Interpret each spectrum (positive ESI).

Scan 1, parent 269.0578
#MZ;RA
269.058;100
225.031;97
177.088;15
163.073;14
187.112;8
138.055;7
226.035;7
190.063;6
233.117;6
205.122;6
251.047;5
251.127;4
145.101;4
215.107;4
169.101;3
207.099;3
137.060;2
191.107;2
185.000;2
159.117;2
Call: Best ion formula, uncertain: C13H14ClO4+. Confidence 0.67. It comes off at 3.8 min.
Possible structures for C13H13ClO4 [M+H]+ (probability): Cc1cc(O)c2c(=O)cc(CC(C)O)oc2c1Cl: 0.18; Cc1cc(O)c(Cl)c2oc(CC(C)O)cc(=O)c12 (in silico): 0.04; Cc1c(Cl)c(O)cc2oc(CC(C)O)cc(=O)c12 (in silico): 0.03; not listed: 0.75

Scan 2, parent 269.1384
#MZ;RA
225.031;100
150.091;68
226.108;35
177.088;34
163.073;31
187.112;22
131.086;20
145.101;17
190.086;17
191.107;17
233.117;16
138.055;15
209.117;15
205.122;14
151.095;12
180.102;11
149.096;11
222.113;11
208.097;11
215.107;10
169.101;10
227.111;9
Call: Neutral losses: 2 H2O to 233.117, C2H4O2 to 209.117, CH2O2 + H2O to 205.122. Best ion formula, uncertain: C14H21O5+. It comes off at 3.8 min.

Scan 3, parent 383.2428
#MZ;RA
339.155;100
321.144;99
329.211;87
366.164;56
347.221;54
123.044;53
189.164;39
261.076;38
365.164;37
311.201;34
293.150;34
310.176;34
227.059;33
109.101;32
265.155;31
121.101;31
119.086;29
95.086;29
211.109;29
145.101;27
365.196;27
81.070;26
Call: Neutral losses: 2 H2O to 347.221, 3 H2O to 329.211. Best ion formula, uncertain: C21H35O6+. It comes off at 3.6 min.

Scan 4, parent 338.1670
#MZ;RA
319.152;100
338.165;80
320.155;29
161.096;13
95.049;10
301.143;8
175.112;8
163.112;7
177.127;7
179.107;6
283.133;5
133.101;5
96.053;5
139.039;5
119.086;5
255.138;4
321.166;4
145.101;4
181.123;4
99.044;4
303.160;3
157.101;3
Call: Small ions: 95.049 C6H7O+. It comes off at 3.7 min.

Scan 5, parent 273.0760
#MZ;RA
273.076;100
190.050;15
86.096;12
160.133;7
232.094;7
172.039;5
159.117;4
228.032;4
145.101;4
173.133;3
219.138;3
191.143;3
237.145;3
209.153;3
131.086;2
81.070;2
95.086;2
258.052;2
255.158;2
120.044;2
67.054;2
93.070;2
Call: Small ions: 131.086 C10H11+, 93.070 C7H9+, 86.096 C5H12N+, 67.054 C5H7+. It comes off at 3.8 min.

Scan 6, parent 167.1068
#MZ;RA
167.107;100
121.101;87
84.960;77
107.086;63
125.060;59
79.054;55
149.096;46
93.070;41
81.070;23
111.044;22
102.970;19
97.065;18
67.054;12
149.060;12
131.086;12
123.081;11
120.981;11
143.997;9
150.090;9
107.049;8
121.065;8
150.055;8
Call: Neutral losses: H2O to 149.096, C3H6 to 125.060, C4H8 to 111.044, C2H4O2 to 107.086. Ion C10H15O2+, likely [M+H]+ of C10H14O2; structure open. Confidence 0.75. It comes off at 3.6 min.
Possible structures for C10H14O2 [M+H]+ (probability): Perillic acid, C=C(C)C1CC=C(C(=O)O)CC1: 0.20; myrtenic acid, CC1(C)C2CC=C(C(=O)O)C1C2: 0.06; not listed: 0.74

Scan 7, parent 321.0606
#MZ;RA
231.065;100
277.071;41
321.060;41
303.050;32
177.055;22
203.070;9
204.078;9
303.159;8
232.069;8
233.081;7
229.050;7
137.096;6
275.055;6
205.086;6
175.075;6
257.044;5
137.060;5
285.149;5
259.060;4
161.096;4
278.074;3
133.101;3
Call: Neutral losses: H2O to 303.050, CO2 to 277.071. Tentatively alternarian acid, COc1cc(O)c(C(=O)O)c(-c2c(C)cc(C(=O)O)oc2=O)c1 or a related isomer (C15H12O8, [M+H]+). Confidence 0.54. It comes off at 3.8 min.
Possible structures for C15H12O8 [M+H]+ (probability): alternarian acid, COc1cc(O)c(C(=O)O)c(-c2c(C)cc(C(=O)O)oc2=O)c1: 0.10; Alternatain B, COc1cc(O)c(C(=O)O)c(-c2cc(=O)oc(C(=O)O)c2C)c1: 0.05; not listed: 0.85

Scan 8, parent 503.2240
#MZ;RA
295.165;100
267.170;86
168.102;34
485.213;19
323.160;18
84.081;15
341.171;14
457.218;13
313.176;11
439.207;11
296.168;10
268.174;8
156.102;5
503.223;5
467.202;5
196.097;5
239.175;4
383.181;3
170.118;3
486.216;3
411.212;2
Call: Neutral losses: H2O to 485.213, CH2O2 to 457.218, C6H10O5 to 341.171, C6H12O6 to 323.160. Small ions: 156.102 C8H14NO2+, 84.081 C5H10N+. Ranked ion formulas (unconfirmed): C22H35N2O11+ (89% of fragment height). Top candidate: [M+H]+ of C22H34N2O11. It comes off at 3.8 min.

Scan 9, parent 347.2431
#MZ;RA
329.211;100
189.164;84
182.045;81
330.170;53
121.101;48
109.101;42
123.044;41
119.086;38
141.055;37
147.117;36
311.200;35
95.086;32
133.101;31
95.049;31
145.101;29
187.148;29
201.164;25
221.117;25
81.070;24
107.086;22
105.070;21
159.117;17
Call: Ion C18H35O6+, likely [M+H]+ of C18H34O6; structure open. A better scan would help confirm this. Confidence 0.82. It comes off at 3.9 min.

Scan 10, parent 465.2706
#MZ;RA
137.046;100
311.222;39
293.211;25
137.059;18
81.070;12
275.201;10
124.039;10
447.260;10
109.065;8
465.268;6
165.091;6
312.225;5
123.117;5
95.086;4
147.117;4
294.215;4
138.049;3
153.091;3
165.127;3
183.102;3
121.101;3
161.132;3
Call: Small ions: 137.046 C5H5N4O+, 124.039 C6H6NO2+, 123.117 C9H15+, 109.065 C7H9O+, 81.070 C6H9+. Ranked ion formulas (unconfirmed): C23H37N4O6+ (93% of fragment height). Top candidate: [M+H]+ of C23H36N4O6. It comes off at 3.6 min.

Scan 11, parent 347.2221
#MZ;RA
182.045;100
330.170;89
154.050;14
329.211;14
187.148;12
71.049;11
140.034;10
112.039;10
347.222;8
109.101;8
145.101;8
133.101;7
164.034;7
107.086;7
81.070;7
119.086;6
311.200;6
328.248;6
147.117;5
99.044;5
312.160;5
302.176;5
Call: Neutral losses: H2O to 329.211. Composition C21H31O4+; not identified further. A better scan would help confirm this. Much of the strong signal is not assigned to this ion. It comes off at 3.6 min.

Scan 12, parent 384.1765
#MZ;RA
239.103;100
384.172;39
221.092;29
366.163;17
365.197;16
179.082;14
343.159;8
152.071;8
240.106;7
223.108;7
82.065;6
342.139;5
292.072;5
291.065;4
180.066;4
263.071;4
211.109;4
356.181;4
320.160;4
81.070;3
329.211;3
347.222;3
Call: Ion C17H26N3O7+, likely [M+H]+ of C17H25N3O7; structure open. Likely class: Carboxylic acids and derivatives. Confidence 0.83. It comes off at 3.7 min.

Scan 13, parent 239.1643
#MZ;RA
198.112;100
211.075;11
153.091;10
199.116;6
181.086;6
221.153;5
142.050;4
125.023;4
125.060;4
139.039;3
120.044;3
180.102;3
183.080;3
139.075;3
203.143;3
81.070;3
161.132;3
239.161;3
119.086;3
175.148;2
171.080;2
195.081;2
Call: Best ion formula, uncertain: C14H23O3+. Much of the strong signal is not assigned to this ion. It comes off at 3.9 min.

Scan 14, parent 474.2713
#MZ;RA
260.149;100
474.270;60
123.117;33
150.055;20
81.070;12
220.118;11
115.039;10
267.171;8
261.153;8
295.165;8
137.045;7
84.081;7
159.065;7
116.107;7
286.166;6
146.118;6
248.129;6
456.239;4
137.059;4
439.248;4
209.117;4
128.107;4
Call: Ion C23H40NO9+, likely [M+H]+ of C23H39NO9; structure open. Confidence 0.89. It comes off at 3.7 min.
Possible structures for C23H39NO9 [M+H]+ (probability): COC(=O)CCC(=O)OCCOCCN1C(C)(C)CC(OC(=O)CCC(=O)OC)CC1(C)C (in silico): 0.22; not listed: 0.78

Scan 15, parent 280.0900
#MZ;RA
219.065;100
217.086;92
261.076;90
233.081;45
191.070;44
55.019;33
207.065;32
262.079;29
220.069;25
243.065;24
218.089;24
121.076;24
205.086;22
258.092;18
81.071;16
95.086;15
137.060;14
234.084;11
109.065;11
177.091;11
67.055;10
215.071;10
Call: Small ions: 121.076 C7H9N2+. It comes off at 3.7 min.

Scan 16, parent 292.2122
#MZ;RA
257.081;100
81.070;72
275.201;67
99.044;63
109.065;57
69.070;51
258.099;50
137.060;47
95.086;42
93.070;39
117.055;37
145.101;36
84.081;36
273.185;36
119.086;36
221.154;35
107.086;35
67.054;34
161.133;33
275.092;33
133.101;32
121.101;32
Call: Composition C14H30NO5+; not identified further. A better scan would help confirm this. Confidence 0.90. It comes off at 3.6 min.

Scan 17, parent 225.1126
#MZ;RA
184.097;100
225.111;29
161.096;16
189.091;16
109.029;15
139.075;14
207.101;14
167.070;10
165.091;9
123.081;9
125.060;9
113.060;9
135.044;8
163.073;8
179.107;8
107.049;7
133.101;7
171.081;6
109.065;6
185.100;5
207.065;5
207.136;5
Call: Neutral losses: H2O to 207.101, 2 H2O to 189.091, CH2O2 + H2O to 161.096. Ion C12H17O4+, likely [M+H]+ of C12H16O4; structure open. It comes off at 3.7 min.

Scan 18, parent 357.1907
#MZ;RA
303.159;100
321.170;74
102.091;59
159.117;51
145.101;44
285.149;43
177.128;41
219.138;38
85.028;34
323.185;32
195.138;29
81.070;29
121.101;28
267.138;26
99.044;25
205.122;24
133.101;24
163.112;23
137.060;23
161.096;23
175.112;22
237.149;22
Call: Neutral losses: 2 H2O to 321.170, 3 H2O to 303.159, C6H10O5 to 195.138, C6H12O6 to 177.128. Ion C18H29O7+, likely [M+H]+ of C18H28O7; structure open. Confidence 0.79. It comes off at 3.8 min.

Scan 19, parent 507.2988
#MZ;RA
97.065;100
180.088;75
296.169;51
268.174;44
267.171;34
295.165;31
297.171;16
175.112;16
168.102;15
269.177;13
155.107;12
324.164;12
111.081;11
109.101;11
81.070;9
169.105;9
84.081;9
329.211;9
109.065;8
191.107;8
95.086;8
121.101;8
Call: Small ions: 155.107 C9H15O2+, 111.081 C7H11O+, 109.101 C8H13+, 97.065 C6H9O+, 81.070 C6H9+. It comes off at 3.6 min.

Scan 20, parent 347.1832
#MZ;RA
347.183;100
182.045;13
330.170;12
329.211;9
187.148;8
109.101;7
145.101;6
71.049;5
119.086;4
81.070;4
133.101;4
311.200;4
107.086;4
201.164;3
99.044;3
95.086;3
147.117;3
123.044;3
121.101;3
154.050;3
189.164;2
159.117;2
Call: Best ion formula, uncertain: C18H28NaO5+. This ion alone may not settle the call. Confidence 0.81. It comes off at 3.7 min.

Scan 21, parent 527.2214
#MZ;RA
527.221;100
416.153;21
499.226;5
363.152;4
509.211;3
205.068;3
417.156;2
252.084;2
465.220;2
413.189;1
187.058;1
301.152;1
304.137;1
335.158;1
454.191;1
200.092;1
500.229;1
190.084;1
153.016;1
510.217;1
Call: Neutral losses: H2O to 509.211, CO to 499.226. Best ion formula, uncertain: C22H36N2NaO11+. Confidence 0.51. It comes off at 3.6 min.

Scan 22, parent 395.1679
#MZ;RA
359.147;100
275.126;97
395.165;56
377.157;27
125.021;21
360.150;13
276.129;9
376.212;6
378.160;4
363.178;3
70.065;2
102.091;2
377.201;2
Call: Neutral losses: H2O to 377.157, 2 H2O to 359.147. Ion C18H28NaO8+, likely [M+Na]+ of C18H28O8; structure open. Confidence 0.82. It comes off at 3.6 min.

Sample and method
Organism: Alternaria
MS platform: Q Exactive
Study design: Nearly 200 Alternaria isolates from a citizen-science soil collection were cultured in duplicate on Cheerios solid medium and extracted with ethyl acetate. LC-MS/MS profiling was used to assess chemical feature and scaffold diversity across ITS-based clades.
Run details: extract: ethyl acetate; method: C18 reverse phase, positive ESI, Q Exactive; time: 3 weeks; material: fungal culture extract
Dataset: Chemical and Genetic Fungal Diversity
Keywords: LCMS, ALTERNARIA
Repository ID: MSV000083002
